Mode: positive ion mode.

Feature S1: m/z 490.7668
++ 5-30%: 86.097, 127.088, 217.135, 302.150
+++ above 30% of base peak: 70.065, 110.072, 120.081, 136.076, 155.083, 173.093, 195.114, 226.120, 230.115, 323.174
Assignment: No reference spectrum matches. Formula: undetermined. Small ions: 136.076 C8H10NO+, 120.081 C8H10N+, 86.097 C5H12N+, 70.065 C4H8N+. Retention 3.6 min.

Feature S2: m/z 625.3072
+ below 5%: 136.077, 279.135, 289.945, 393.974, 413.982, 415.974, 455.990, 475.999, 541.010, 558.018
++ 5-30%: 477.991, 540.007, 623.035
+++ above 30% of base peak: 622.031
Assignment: Tentative composition C29H45N4O11+. This scan alone may not settle the call. Much of the strong signal is not assigned to this ion. Retention 3.6 min.

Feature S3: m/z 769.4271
+ below 5%: 166.088, 295.177 [C14H23N4O3+], 305.162, 373.190, 488.254 [C29H34N3O4+]
++ 5-30%: 226.120, 263.140 [C14H19N2O3+], 324.176, 507.294, 587.312, 769.425 [C38H57N8O9+ precursor]
+++ above 30% of base peak: 323.173, 585.305, 586.308
Assignment: Likely formula C38H56N8O9 ([M+H]+, ion C38H57N8O9+). Estimated probability 0.79. Retention 3.6 min.
Possible structures for C38H56N8O9 [M+H]+ (probability): CCC(C)C(N)C(=O)NC(C)C(=O)N1CCCC1C(=O)N1CCCC1C(=O)NC(CCC(N)=O)C(=O)N1CCCC1C(=O)NC(Cc1ccccc1)C(=O)O (in silico) 0.14 | something else 0.86

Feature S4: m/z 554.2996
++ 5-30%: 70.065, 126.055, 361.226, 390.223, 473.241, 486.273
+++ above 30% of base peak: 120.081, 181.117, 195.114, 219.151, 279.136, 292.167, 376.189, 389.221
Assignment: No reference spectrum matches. Formula: undetermined. Small ions: 126.055 C6H8NO2+, 120.081 C8H10N+, 70.065 C4H8N+. Retention 3.7 min.

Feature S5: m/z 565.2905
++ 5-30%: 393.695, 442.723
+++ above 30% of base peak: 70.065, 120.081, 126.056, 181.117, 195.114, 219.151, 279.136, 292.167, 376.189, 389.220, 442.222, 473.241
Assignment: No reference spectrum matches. Formula: undetermined. Small ions: 126.056 C6H8NO2+, 120.081 C8H10N+, 70.065 C4H8N+. Retention 3.7 min.

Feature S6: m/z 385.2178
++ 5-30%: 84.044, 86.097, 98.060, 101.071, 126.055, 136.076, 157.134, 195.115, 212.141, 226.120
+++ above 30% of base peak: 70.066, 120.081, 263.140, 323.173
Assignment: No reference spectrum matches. Formula: undetermined. Small ions: 157.134 C8H17N2O+, 120.081 C8H10N+, 101.071 C4H9N2O+, 86.097 C5H12N+, 84.044 C4H6NO+, 70.066 C4H8N+. Retention 3.7 min.

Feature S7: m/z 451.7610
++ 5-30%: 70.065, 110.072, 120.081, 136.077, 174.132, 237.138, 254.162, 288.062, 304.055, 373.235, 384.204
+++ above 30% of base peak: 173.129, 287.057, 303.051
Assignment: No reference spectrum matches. Formula: undetermined. Small ions: 136.077 C8H10NO+, 120.081 C8H10N+, 70.065 C4H8N+. Retention 3.7 min.

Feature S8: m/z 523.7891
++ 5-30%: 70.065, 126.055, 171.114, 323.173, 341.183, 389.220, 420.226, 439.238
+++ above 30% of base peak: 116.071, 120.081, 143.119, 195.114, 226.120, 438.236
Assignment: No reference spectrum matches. Formula: undetermined. Small ions: 143.119 C7H15N2O+, 126.055 C6H8NO2+, 120.081 C8H10N+, 116.071 C5H10NO2+, 70.065 C4H8N+. Retention 3.7 min.

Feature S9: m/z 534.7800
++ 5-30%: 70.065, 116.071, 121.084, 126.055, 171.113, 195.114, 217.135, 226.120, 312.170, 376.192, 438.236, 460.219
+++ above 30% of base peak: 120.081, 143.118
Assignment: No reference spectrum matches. Formula: undetermined. Small ions: 143.118 C7H15N2O+, 120.081 C8H10N+, 116.071 C5H10NO2+, 70.065 C4H8N+. Retention 3.7 min.

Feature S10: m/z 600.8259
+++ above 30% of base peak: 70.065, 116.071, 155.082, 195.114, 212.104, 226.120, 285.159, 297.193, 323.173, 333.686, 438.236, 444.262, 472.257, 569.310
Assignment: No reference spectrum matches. Formula: undetermined. Small ions: 116.071 C5H10NO2+, 70.065 C4H8N+. Retention 3.8 min.

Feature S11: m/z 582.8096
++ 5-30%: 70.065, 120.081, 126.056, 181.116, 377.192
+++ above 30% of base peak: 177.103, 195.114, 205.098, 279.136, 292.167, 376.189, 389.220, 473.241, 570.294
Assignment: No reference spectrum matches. Formula: undetermined. Small ions: 126.056 C6H8NO2+, 120.081 C8H10N+, 70.065 C4H8N+. Retention 3.8 min.

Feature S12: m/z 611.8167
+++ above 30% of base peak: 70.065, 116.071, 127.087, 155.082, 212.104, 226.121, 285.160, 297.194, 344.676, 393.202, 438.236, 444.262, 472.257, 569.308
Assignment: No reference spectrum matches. Formula: undetermined. Small ions: 116.071 C5H10NO2+, 70.065 C4H8N+. Retention 3.8 min.

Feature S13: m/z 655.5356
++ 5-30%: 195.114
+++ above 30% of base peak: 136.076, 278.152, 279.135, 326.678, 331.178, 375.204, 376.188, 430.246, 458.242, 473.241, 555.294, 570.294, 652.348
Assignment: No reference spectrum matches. Formula: undetermined. Small ions: 136.076 C8H10NO+. Retention 3.8 min.

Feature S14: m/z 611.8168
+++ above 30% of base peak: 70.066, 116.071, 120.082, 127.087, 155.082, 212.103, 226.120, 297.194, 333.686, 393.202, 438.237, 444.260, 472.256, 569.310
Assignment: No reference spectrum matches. Formula: undetermined. Small ions: 127.087 C6H11N2O+, 116.071 C5H10NO2+, 70.066 C4H8N+. Retention 3.8 min.

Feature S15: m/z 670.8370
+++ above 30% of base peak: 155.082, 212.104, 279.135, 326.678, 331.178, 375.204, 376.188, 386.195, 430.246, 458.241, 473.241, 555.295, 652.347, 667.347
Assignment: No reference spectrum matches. Formula: undetermined. Retention 3.8 min.

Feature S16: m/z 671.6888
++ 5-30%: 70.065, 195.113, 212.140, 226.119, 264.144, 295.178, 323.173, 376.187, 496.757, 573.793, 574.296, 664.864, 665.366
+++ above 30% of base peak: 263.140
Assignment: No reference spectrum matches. Formula: undetermined. Small ions: 70.065 C4H8N+. Retention 3.9 min.

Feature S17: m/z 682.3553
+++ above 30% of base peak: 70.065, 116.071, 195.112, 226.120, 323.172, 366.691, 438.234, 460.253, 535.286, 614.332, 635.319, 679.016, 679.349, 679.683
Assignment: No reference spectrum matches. Formula: undetermined. Small ions: 116.071 C5H10NO2+, 70.065 C4H8N+. Retention 3.9 min.

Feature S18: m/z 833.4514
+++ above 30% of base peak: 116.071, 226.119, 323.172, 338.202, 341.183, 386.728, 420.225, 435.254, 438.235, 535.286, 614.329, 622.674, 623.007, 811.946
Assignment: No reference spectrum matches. Formula: undetermined. Small ions: 116.071 C5H10NO2+. Retention 3.9 min.

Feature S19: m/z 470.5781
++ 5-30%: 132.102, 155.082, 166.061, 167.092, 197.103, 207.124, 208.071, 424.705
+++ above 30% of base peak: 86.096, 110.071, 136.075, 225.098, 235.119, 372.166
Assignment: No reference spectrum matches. Formula: undetermined. Small ions: 86.096 C5H12N+. Retention 4.0 min.

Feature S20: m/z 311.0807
+ below 5%: 140.048, 141.055 [C7H9O3+], 230.084
++ 5-30%: 92.049 [C6H6N+], 154.060 [C6H8N3O2+], 155.068, 157.082, 173.058 [C9H7N3O+•], 218.022 [C6H8N3O4S+], 245.104 [C12H13N4O2+], 311.079 [C12H15N4O4S+ precursor]
+++ above 30% of base peak: 108.045 [C6H6NO+], 156.012 [C6H6NO2S+], 156.077 [C6H10N3O2+]
Assignment: Likely Sulfadimethoxine, COc1cc(NS(=O)(=O)c2ccc(N)cc2)nc(OC)n1 (C12H14N4O4S, [M+H]+). Estimated probability 0.78. Retention 4.0 min.
Possible structures for C12H14N4O4S [M+H]+ (probability): Sulfadimethoxine, COc1cc(NS(=O)(=O)c2ccc(N)cc2)nc(OC)n1 0.78 | sulphamoprine, COc1cc(OC)nc(NS(=O)(=O)c2ccc(N)cc2)n1 0.09 | Sulfadoxine, COc1ncnc(NS(=O)(=O)c2ccc(N)cc2)c1OC 0.05 | something else 0.08

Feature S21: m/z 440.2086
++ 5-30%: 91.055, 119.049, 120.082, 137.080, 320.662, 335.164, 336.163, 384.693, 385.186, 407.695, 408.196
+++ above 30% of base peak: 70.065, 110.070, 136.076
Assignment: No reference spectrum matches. Formula: undetermined. Small ions: 120.082 C8H10N+, 91.055 C7H7+, 70.065 C4H8N+. Retention 4.1 min.

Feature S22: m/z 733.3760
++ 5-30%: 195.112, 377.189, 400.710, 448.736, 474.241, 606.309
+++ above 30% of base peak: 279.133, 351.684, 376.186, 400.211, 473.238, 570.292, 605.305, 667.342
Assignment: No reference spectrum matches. Formula: undetermined. Retention 4.1 min.

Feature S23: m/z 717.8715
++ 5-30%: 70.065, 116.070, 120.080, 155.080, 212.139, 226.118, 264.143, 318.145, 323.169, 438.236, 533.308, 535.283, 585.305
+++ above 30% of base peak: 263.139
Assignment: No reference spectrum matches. Formula: undetermined. Small ions: 120.080 C8H10N+, 116.070 C5H10NO2+, 70.065 C4H8N+. Retention 4.1 min.

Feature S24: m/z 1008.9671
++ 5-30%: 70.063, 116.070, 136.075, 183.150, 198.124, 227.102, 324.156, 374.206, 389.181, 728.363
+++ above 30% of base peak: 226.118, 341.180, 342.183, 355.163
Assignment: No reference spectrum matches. Formula: undetermined. Small ions: 116.070 C5H10NO2+. Retention 4.1 min.

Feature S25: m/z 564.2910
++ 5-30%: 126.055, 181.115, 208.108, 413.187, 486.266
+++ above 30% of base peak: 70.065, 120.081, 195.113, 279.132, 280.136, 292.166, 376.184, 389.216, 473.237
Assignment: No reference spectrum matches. Formula: undetermined. Small ions: 120.081 C8H10N+, 70.065 C4H8N+. Retention 4.1 min.

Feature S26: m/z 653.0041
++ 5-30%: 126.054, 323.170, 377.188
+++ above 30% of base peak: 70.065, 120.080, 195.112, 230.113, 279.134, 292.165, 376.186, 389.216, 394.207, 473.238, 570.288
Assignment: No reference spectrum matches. Formula: undetermined. Small ions: 70.065 C4H8N+. Retention 4.2 min.

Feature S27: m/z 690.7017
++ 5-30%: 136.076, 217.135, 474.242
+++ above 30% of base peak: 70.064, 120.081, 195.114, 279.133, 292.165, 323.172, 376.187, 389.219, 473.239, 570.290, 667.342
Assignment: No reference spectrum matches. Formula: undetermined. Small ions: 136.076 C8H10NO+, 120.081 C8H10N+, 70.064 C4H8N+. Retention 4.3 min.

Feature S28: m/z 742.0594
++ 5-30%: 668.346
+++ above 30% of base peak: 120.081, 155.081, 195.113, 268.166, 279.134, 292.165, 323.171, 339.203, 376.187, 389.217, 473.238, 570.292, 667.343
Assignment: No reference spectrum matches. Formula: undetermined. Small ions: 120.081 C8H10N+. Retention 4.3 min.

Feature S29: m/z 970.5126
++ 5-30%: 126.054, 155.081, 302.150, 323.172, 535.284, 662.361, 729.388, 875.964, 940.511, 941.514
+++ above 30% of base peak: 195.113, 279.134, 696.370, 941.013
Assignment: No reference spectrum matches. Formula: undetermined. Retention 4.4 min.

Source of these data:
Organism: Homo sapiens
Mass spectrometer: maXis
Study design: Saliva from ten healthy volunteers was collected at nine time points over a day, with some time points taken before and after tooth brushing. The study profiles saliva metabolite variation over time and with brushing.
Time: time point 8
Treatment: before tooth brushing
Extract: methanol
Material: saliva
Study: SEED - Saliva Metabolomics
Keywords: SEED, Saliva
Repository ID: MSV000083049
